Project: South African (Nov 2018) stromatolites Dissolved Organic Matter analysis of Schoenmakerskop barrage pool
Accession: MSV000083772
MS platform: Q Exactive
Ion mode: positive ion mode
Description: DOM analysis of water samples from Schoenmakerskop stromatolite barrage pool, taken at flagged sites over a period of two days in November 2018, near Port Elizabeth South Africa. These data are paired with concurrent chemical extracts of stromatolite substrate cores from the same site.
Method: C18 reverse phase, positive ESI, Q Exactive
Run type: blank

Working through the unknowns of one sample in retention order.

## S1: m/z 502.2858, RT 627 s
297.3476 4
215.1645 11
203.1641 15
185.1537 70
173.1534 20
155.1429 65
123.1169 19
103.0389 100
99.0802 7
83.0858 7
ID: Likely formula C21H40O12 ([M+NH4]+, ion C21H44NO12+).
Peak assignments: m/z 215.1645 C12H23O3+; m/z 203.1641 C11H23O3+; m/z 185.1537 C11H21O2+; m/z 173.1534 C10H21O2+; m/z 155.1429 C10H19O+; m/z 123.1169 C9H15+; m/z 103.0389 C4H7O3+; m/z 99.0802 C6H11O+; m/z 83.0858 C6H11+

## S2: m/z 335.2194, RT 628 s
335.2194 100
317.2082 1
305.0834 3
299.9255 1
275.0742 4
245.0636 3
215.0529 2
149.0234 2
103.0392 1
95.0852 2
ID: Ion formula C18H32NaO4+; adduct and structure open. This ion alone may not settle the call.

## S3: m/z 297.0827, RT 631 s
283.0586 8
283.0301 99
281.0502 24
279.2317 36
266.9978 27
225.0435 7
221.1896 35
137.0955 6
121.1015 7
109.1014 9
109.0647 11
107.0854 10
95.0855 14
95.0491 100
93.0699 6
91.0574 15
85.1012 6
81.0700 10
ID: No confident match or formula.

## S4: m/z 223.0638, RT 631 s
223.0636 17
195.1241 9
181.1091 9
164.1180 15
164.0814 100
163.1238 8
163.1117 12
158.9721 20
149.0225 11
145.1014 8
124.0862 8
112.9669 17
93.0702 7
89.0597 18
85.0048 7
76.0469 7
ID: No confident match or formula.

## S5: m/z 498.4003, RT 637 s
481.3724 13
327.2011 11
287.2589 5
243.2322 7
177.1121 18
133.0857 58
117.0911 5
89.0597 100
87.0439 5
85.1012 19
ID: [M+NH4]+ of C25H52O8; a weak lead is CCCCCCCCCCCOCCOCCOCCOCCOCCOCCOCCO or something close to it. Class: Organooxygen compounds.
Peak assignments: m/z 481.3724 C25H53O8+ (loss of NH3); m/z 327.2011 C14H31O8+; m/z 243.2322 C15H31O2+; m/z 177.1121 C8H17O4+; m/z 133.0857 C6H13O3+; m/z 117.0911 C6H13O2+; m/z 89.0597 C4H9O2+; m/z 87.0439 C4H7O2+; m/z 85.1012 C6H13+
Possible structures for C25H52O8 [M+NH4]+ (probability): CCCCCCCCCCCOCCOCCOCCOCCOCCOCCOCCO 55%; not listed 45%

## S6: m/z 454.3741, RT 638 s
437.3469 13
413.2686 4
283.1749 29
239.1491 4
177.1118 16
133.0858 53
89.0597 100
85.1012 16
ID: [M+NH4]+ of C23H48O7; a weak lead is CCCCCCCCCCCOCCOCCOCCOCCOCCOCCO or something close to it. Class: Organooxygen compounds.
Peak assignments: m/z 437.3469 C23H49O7+ (loss of NH3); m/z 283.1749 C12H27O7+; m/z 239.1491 C10H23O6+; m/z 177.1118 C8H17O4+; m/z 133.0858 C6H13O3+; m/z 89.0597 C4H9O2+; m/z 85.1012 C6H13+
Possible structures for C23H48O7 [M+NH4]+ (probability): CCCCCCCCCCCOCCOCCOCCOCCOCCOCCO 66%; not listed 34%

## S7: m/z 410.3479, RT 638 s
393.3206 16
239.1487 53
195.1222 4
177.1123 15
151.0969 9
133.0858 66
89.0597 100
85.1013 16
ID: [M+NH4]+ of C21H44O6; a weak lead is 2-[2-[2-[2-(2-undecoxyethoxy)ethoxy]ethoxy]ethoxy]ethanol, CCCCCCCCCCCOCCOCCOCCOCCOCCO or something close to it. Class: Organooxygen compounds.
Peak assignments: m/z 393.3206 C21H45O6+ (loss of NH3); m/z 239.1487 C10H23O6+; m/z 195.1222 C8H19O5+; m/z 151.0969 C6H15O4+; m/z 85.1013 C6H13+
Possible structures for C21H44O6 [M+NH4]+ (probability): 2-[2-[2-[2-(2-undecoxyethoxy)ethoxy]ethoxy]ethoxy]ethanol, CCCCCCCCCCCOCCOCCOCCOCCOCCO 66%; CC(C)CCCCCCCCOCCOCCOCCOCCOCCO 5%; not listed 29%

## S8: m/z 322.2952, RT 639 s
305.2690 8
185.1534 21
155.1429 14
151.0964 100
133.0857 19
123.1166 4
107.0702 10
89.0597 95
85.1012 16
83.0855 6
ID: [M+NH4]+ of C17H36O4; a weak lead is 2-[2-(2-undecoxyethoxy)ethoxy]ethanol, CCCCCCCCCCCOCCOCCOCCO or something close to it.
Peak assignments: m/z 305.2690 C17H37O4+ (loss of NH3); m/z 155.1429 C10H19O+; m/z 151.0964 C6H15O4+; m/z 123.1166 C9H15+; m/z 107.0702 C4H11O3+; m/z 85.1012 C6H13+; m/z 83.0855 C6H11+
Possible structures for C17H36O4 [M+NH4]+ (probability): 2-[2-(2-undecoxyethoxy)ethoxy]ethanol, CCCCCCCCCCCOCCOCCOCCO 68%; 2-[2-[2-(9-methyldecoxy)ethoxy]ethoxy]ethanol, CC(C)CCCCCCCCOCCOCCOCCO 7%; not listed 25%
